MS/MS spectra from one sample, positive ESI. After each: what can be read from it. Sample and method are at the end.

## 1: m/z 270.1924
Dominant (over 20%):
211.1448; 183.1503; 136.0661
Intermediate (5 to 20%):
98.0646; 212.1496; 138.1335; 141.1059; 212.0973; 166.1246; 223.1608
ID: Ion C12H24N5O2+, likely [M+H]+ of C12H23N5O2; structure open. Likely class: Carboxylic acids and derivatives. Eluted at 0.8 min.
Structure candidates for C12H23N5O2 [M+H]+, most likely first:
- 0.35 cyclo(L-Leu-Arg), CC(C)CC1NC(=O)C(CCCNC(=N)N)NC1=O
- 0.06 CCC(C)C1NC(=O)C(CCCNC(=N)N)NC1=O (in silico)
- 0.59 something else
Peaks:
- m/z 211.1448 C11H19N2O2+ (CH5N3 lost)
- m/z 183.1503 C10H19N2O+ (C2H5N3O lost)

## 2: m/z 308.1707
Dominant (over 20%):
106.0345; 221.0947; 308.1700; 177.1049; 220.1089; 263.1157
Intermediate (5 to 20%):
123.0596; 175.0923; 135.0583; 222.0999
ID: Losses from the precursor: C2H7N to 263.1157. Eluted at 0.5 min.

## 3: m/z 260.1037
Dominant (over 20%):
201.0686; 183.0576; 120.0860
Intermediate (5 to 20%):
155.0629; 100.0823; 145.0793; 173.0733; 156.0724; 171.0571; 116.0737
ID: Tentative composition C13H14N3O3+. A better scan would help confirm this. Some main peaks are unassigned, so the spectrum may be mixed. Eluted at 2.5 min.

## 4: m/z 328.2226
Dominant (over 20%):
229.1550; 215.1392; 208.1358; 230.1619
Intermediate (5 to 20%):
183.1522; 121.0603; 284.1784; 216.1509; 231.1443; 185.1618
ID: Tentative composition C16H30N3O4+. Eluted at 2.4 min.
Structure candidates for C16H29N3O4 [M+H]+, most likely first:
- 0.22 Diprotin B, CC(C)CC(NC(=O)C1CCCN1C(=O)C(N)C(C)C)C(=O)O
- 0.10 CC(C)C(N)C(=O)N1CCC(C(=O)NC(C(=O)O)C(C)C)CC1
- 0.06 CC(NC(=O)C1CCC(CNC(=O)C(N)C(C)C)CC1)C(=O)O
- 0.05 CCC(C)C(NC(=O)C1CCCN1C(=O)C(N)C(C)C)C(=O)O
- 0.57 something else
Peaks:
- m/z 229.1550 C11H21N2O3+ (C5H9NO lost)
- m/z 215.1392 C10H19N2O3+
- m/z 121.0603 C3H9N2O3+

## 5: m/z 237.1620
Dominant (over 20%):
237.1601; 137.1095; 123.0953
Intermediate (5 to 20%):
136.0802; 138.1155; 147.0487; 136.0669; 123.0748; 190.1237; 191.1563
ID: Losses from the precursor: CH2O2 to 191.1563. Eluted at 1.9 min.

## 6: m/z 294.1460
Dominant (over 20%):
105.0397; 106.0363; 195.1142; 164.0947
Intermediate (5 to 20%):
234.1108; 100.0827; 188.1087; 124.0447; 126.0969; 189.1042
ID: Tentative composition C14H20N3O4+. A better scan would help confirm this. Eluted at 1.0 min.

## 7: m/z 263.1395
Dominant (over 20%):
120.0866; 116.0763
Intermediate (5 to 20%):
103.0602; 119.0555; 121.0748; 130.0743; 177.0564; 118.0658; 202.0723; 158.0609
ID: Tentative composition C14H19N2O3+. A better scan would help confirm this. Some main peaks are unassigned, so the spectrum may be mixed. Eluted at 2.2 min.

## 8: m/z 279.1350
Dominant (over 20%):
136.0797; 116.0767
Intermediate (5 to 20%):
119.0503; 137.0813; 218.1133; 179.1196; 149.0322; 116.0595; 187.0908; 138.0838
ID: Ion formula C14H19N2O4+; adduct and structure open. A better scan would help confirm this. Some main peaks are unassigned, so the spectrum may be mixed. Eluted at 0.8 min.

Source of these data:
Source given for the study: animalia
Instrument: maXis
Preparation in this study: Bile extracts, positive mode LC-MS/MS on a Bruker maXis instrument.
Material: bile
Method: positive mode LC-MS/MS, maXis
Title: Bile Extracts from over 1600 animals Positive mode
Keywords: Bile Acids, Animals, Bile Salts
MassIVE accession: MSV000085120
